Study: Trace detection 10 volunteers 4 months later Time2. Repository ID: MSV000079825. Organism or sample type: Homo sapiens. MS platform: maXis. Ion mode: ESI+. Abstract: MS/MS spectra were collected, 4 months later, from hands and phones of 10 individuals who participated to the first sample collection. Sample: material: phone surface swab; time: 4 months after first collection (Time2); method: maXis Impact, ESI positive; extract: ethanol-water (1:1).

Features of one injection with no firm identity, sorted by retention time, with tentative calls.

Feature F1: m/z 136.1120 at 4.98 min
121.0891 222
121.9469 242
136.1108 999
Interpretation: Ion formula C9H14N+; adduct and structure open. This scan alone may not settle the call.

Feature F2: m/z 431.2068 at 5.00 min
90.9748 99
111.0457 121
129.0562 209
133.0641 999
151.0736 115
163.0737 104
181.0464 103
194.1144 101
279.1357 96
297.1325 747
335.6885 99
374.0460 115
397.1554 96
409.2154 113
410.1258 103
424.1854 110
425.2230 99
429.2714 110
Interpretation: Ion formula probably C24H31O7+. (p = 0.60).
Peaks:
  m/z 111.0457 C6H7O2+
  m/z 129.0562 C6H9O3+
  m/z 133.0641 C9H9O+
  m/z 151.0736 C9H11O2+
  m/z 163.0737 C10H11O2+
  m/z 279.1357 C19H19O2+ loss of C5H12O5
  m/z 297.1325 C15H21O6+ loss of C9H10O

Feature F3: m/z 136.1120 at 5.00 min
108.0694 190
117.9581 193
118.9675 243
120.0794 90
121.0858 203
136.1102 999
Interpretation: Ion formula C9H14N+; adduct and structure open.

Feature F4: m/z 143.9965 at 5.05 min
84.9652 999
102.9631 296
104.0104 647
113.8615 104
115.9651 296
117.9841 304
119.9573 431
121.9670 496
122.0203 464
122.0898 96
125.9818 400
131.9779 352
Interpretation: Reads as inorganic or metal-containing ion. This scan alone may not settle the call. (p = 0.72)

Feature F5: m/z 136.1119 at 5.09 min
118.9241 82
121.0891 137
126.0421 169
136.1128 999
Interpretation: Ion formula probably C9H14N+.

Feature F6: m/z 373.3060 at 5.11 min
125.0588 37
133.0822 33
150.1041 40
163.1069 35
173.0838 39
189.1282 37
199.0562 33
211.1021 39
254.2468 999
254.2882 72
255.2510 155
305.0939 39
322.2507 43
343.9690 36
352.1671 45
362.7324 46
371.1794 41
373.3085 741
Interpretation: [M+H]+ of C20H40N2O4; a weak lead is CCCCCCCCCCCCCC(=O)NCCN(CCO)CC(=O)O or something close to it. Likely class: Carboxylic acids and derivatives. This scan alone may not settle the call. (p = 0.54).
Peaks:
  m/z 254.2468 C16H32NO+ loss of C4H9NO3
  m/z 373.3085 precursor
Possible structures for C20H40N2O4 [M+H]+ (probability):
  0.54 CCCCCCCCCCCCCC(=O)NCCN(CCO)CC(=O)O
  0.46 none of these

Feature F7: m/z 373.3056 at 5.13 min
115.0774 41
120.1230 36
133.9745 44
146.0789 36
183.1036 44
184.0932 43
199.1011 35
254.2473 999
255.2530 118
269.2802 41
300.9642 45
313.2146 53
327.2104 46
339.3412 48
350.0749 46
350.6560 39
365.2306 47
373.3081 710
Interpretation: Likely formula C20H40N2O4 ([M+H]+, ion C20H41N2O4+). (p = 0.75).
Peaks:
  m/z 254.2473 C16H32NO+ loss of C4H9NO3
  m/z 373.3081 precursor
Possible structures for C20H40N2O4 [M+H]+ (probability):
  0.38 CCCCCCCCCCCCCC(=O)NCCN(CCO)CC(=O)O
  0.62 none of these

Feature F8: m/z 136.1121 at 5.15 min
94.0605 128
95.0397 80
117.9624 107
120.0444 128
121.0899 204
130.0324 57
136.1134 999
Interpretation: Ion formula C9H14N+; adduct and structure open.
